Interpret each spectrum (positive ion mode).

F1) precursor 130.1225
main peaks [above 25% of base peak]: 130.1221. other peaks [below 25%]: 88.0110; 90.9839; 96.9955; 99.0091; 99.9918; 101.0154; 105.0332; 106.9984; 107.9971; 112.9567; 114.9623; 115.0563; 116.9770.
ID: Tentative composition C7H16NO+. Eluted at 2.7 min.

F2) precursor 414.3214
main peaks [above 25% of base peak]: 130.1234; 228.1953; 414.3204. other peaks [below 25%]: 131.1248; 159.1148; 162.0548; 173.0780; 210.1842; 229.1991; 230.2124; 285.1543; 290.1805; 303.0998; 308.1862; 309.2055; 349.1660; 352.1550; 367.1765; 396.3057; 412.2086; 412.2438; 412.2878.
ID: Tentative composition C23H44NO5+. Eluted at 2.9 min.

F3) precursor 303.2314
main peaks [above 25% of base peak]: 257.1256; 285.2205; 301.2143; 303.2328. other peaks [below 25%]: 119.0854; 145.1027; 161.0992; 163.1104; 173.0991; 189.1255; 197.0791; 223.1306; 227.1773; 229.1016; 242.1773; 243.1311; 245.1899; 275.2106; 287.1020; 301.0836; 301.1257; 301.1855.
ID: Neutral losses: H2O to 285.2205. Tentative composition C20H31O2+. Eluted at 3.1 min.

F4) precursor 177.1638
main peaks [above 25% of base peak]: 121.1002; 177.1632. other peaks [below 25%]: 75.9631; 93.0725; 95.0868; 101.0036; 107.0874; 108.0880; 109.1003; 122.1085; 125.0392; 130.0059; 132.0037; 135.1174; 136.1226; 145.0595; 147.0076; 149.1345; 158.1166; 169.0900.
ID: Neutral losses: C3H6 to 135.1174, C4H8 to 121.1002, C5H8 to 109.1003. Tentative composition C13H21+. Eluted at 3.9 min.

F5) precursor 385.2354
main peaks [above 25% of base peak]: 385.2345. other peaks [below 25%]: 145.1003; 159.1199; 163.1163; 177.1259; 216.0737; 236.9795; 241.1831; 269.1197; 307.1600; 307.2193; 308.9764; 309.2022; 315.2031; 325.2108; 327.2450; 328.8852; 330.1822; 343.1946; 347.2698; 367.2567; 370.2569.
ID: Neutral losses: C2H4O2 to 325.2108. Tentative composition C22H34NaO4+. Eluted at 4.7 min.

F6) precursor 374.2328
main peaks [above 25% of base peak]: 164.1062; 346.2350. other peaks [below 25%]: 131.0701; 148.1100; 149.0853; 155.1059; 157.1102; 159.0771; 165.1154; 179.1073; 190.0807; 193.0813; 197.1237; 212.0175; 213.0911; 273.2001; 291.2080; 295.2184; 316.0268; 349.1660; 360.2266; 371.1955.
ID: Neutral losses: CO to 346.2350. Tentative composition C22H32NO4+. Eluted at 4.8 min.

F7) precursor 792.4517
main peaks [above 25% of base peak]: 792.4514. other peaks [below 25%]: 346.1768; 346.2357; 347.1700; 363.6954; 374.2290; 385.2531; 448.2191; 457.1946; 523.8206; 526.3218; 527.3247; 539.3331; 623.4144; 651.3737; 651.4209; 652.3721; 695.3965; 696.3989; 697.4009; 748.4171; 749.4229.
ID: Tentative composition C41H63N5NaO9+. Eluted at 5.0 min.

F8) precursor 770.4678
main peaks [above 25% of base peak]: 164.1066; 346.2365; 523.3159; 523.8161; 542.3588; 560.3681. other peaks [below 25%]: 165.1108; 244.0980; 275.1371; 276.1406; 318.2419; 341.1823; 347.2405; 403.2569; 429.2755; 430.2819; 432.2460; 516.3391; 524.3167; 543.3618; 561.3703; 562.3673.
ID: Tentative composition C41H64N5O9+. Eluted at 5.0 min.

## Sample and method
Source: Cyanobacteria
Mass spectrometer: maXis
Preparation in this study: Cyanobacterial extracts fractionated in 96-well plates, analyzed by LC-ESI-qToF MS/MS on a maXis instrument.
Sample metadata: method: LC-ESI-qToF MS/MS, maXis
Project: Cyanobacteria
MassIVE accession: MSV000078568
